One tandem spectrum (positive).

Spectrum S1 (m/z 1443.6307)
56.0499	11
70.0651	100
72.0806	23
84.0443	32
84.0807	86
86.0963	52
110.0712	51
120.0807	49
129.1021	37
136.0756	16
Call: Small ions: 86.0963 C5H12N+, 84.0807 C5H10N+, 70.0651 C4H8N+. Eluted at 4.9 min.

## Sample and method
Source: Mus musculus
Instrument: Q Exactive
Preparation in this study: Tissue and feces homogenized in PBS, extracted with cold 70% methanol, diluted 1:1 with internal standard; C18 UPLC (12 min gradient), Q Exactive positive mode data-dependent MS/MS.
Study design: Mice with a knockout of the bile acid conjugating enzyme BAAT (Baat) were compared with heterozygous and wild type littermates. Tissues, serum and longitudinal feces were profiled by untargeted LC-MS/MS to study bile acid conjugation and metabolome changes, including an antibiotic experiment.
Material: cecum
Extract: 70% methanol
Data set: BAAT knockout mouse metabolome
Tags: Mouse, bile acid, BAAT
Repository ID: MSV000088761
